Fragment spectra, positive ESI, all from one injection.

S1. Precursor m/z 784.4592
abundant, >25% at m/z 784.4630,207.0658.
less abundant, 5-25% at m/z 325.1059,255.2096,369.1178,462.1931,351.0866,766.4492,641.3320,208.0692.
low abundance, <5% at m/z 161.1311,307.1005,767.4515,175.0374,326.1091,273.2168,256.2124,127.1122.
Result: Neutral losses: H2O to 766.4492. Fragments with one fitting formula: 161.1311 C12H17+. No confident formula. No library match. Elutes at 2.6 min.

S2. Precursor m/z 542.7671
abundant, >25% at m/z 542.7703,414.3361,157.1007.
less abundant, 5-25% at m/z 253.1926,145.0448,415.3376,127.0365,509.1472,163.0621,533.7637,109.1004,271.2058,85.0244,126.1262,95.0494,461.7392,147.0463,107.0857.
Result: Fragments with one fitting formula: 157.1007 C12H13+, 109.1004 C8H13+. No confident formula. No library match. Elutes at 2.2 min.

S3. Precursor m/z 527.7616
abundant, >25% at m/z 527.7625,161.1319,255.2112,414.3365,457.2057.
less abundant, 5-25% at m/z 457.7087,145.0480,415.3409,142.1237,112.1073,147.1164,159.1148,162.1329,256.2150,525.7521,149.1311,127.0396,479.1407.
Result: Fragments with one fitting formula: 161.1319 C12H17+, 149.1311 C11H17+, 147.1164 C11H15+. No confident formula. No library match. Elutes at 2.1 min.

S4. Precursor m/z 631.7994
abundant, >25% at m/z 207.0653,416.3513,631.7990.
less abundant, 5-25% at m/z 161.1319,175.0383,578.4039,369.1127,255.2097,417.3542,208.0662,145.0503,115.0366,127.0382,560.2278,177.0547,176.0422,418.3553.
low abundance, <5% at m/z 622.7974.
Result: Fragments with one fitting formula: 161.1319 C12H17+, 145.0503 C7H5N4+, 127.0382 C6H7O3+. No confident formula. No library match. Elutes at 2.6 min.

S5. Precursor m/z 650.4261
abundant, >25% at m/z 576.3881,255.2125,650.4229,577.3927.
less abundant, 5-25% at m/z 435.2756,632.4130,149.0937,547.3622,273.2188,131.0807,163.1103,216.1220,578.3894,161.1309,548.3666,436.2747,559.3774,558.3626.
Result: Fragments with one fitting formula: 163.1103 C11H15O+, 131.0807 C5H11N2O2+. No confident formula. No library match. Elutes at 2.5 min.

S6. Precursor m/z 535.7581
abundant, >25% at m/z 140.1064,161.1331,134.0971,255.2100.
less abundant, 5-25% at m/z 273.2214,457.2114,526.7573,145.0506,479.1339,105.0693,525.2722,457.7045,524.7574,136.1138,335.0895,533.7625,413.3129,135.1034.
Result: Fragments with one fitting formula: 140.1064 C8H14NO+, 105.0693 C8H9+. No confident formula. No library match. Elutes at 2.2 min.

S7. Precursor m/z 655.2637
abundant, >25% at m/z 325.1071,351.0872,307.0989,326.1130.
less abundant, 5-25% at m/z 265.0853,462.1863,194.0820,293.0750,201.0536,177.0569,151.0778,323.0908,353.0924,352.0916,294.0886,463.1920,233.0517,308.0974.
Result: Ion formula probably C37H39N2O9+. This scan alone may not settle the call. Elutes at 3.2 min.
Ranked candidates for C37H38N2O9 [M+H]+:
- COc1cc(CCNC(=O)C=Cc2cc(OC)c3c(c2)C(C(=O)NCCc2ccc(O)cc2)C(c2ccc(O)c(OC)c2)O3)ccc1O (in silico): 10%
- something else: 90%

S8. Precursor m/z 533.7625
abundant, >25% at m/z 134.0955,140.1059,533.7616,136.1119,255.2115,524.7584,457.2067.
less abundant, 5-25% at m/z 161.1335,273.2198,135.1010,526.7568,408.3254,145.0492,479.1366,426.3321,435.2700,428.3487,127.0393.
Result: Fragments with one fitting formula: 140.1059 C8H14NO+, 134.0955 C9H12N+. No confident formula. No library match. Elutes at 2.1 min.

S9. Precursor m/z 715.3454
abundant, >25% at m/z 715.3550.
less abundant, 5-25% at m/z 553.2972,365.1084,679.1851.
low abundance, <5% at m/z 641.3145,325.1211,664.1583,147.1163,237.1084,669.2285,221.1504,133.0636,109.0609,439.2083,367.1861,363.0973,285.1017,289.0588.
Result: Fragments with one fitting formula: 147.1163 C11H15+, 133.0636 C9H9O+. No confident formula. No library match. Elutes at 3.3 min.

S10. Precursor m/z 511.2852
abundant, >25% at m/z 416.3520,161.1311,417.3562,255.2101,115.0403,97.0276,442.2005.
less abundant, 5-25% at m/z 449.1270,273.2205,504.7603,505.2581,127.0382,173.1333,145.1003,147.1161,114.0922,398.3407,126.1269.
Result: Fragments with one fitting formula: 161.1311 C12H17+, 127.0382 C6H7O3+, 97.0276 C5H5O2+. No confident formula. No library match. Elutes at 2.4 min.

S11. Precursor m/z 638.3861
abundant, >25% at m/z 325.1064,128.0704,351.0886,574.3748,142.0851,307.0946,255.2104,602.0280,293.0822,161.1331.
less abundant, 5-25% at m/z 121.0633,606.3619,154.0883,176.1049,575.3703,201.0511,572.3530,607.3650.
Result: Fragments with one fitting formula: 142.0851 C7H12NO2+. No confident formula. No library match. Elutes at 3.0 min.

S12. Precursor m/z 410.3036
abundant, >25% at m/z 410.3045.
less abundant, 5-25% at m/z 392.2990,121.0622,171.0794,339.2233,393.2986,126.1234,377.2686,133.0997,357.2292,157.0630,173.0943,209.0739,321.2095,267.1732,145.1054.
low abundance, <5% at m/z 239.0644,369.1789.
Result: Ion formula probably C27H40NO2+. Elutes at 3.1 min.

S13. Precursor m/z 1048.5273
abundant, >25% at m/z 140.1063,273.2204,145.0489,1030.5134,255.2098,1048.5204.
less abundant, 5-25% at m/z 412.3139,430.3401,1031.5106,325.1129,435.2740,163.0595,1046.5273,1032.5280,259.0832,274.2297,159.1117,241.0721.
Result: Ion formula probably C50H82NO22+. Elutes at 2.2 min.

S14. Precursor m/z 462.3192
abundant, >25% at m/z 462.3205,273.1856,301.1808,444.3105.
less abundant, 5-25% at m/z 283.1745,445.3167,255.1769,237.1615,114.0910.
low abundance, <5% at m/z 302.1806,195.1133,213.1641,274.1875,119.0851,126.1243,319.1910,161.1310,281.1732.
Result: Ion formula probably C27H44NO5+. This spectrum alone may not be enough to confirm it. Elutes at 2.6 min.

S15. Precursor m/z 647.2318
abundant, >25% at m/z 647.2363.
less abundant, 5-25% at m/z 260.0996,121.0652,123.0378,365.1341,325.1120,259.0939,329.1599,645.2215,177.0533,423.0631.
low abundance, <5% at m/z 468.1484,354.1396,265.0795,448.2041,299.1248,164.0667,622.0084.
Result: [M+Na]+ of C36H36N2O8; probably Grossamide or its isomer, COc1cc(C2Oc3c(OC)cc(C=CC(=O)NCCc4ccc(O)cc4)cc3C2C(=O)NCCc2ccc(O)cc2)ccc1O or a near isomer. This ion alone may not settle the call. Elutes at 2.7 min.

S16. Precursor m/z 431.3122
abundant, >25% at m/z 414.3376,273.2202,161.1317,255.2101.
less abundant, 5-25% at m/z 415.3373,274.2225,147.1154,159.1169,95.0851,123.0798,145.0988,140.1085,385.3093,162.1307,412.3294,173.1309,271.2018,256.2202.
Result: Ion formula probably C27H43O4+. This spectrum alone may not be enough to confirm it. Elutes at 3.0 min.

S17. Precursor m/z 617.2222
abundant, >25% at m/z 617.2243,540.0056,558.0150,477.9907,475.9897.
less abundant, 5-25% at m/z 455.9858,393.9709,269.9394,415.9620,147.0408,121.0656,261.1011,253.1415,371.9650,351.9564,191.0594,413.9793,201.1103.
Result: Ion formula probably C35H34N2NaO7+. This ion alone may not settle the call. Some main peaks are unassigned, so the spectrum may be mixed. Elutes at 3.1 min.

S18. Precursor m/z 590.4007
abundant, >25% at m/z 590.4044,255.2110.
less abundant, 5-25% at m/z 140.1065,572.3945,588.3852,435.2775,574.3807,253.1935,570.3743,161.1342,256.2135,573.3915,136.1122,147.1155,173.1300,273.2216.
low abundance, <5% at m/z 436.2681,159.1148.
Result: Fragments with one fitting formula: 147.1155 C11H15+, 140.1065 C8H14NO+. No confident formula. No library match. Elutes at 2.1 min.

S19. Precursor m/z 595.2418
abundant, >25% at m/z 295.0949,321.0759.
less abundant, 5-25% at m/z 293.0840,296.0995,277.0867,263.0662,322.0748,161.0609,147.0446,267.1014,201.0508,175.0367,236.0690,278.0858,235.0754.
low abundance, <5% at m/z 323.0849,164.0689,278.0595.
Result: Tentatively COc1cc(C2Oc3ccc(C=CC(=O)NCCc4ccc(O)cc4)cc3C2C(=O)NCCc2ccc(O)cc2)ccc1O or a related isomer (C35H34N2O7, [M+H]+). Elutes at 3.2 min.
Ranked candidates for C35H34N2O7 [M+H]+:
- COc1cc(C2Oc3ccc(C=CC(=O)NCCc4ccc(O)cc4)cc3C2C(=O)NCCc2ccc(O)cc2)ccc1O: 20%
- COc1cc(C=CC(=O)NCCc2ccc(O)cc2)cc2c1OC(c1ccc(O)cc1)C2C(=O)NCCc1ccc(O)cc1 (in silico): 7%
- something else: 73%

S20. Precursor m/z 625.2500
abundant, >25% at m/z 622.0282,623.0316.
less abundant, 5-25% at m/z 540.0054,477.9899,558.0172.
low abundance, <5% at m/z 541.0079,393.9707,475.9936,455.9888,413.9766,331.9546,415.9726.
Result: Ion formula probably C36H37N2O8+. Some main peaks are unassigned, so the spectrum may be mixed. Elutes at 2.8 min.

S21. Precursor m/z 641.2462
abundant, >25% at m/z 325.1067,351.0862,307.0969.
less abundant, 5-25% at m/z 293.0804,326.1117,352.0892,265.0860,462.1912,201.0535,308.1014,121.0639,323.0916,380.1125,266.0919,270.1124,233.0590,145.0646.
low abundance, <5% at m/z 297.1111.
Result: C36H37N2O9+; most likely C36H36N2O9 as [M+H]+. No structure assigned. Elutes at 2.8 min.

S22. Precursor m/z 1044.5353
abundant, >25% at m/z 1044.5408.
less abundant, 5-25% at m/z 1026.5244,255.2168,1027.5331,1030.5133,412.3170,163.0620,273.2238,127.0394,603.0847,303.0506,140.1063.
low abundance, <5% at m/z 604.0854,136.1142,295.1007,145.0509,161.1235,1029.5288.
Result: Neutral losses: H2O to 1026.5244. Fragments with one fitting formula: 140.1063 C8H14NO+. No confident formula. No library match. Elutes at 2.1 min.

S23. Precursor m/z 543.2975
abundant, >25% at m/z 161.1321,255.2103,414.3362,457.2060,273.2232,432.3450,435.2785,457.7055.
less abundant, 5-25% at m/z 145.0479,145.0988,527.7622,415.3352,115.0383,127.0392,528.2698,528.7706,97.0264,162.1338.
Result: Fragments with one fitting formula: 115.0383 C5H7O3+. No confident formula. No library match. Elutes at 1.7 min.

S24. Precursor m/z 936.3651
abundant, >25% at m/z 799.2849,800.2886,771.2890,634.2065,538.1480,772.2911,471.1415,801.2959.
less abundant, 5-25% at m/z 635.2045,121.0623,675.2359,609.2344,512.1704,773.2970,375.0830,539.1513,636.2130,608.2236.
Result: Tentatively COc1cc(C=C(Oc2cc3c(cc2OC)C=C(C(=O)NCCc2ccc(O)cc2)C(C(=O)NCCc2ccc(O)cc2)C3c2ccc(O)c(OC)c2)C(=O)NCCc2ccc(O)cc2)ccc1O or a related isomer (C54H53N3O12, [M+H]+). Elutes at 3.3 min.
Ranked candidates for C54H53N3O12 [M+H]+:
- COc1cc(C=C(Oc2cc3c(cc2OC)C=C(C(=O)NCCc2ccc(O)cc2)C(C(=O)NCCc2ccc(O)cc2)C3c2ccc(O)c(OC)c2)C(=O)NCCc2ccc(O)cc2)ccc1O: 25%
- COc1cc(C2Oc3c(OC)cc(C=C(Oc4ccc(C=CC(=O)NCCc5ccc(O)cc5)cc4OC)C(=O)NCCc4ccc(O)cc4)cc3C2C(=O)NCCc2ccc(O)cc2)ccc1O: 8%
- something else: 67%

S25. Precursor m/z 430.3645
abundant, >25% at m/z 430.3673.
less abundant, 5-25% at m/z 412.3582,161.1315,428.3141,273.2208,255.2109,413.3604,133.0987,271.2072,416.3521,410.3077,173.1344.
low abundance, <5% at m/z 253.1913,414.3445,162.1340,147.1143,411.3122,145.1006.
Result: Fragments with one fitting formula: 161.1315 C12H17+, 145.1006 C11H13+. No confident formula. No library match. Elutes at 2.5 min.

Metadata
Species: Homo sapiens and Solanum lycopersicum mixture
Acquired on: maXis
Preparation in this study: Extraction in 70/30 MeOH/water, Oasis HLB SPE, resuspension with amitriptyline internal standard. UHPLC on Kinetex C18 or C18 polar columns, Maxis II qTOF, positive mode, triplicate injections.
Sample metadata: serum percent: 0; extract: 70/30 methanol/water, SPE Oasis HLB; material: mixture of human serum (NIST SRM 1950), human fecal extracts and tomato seedling extract
Title: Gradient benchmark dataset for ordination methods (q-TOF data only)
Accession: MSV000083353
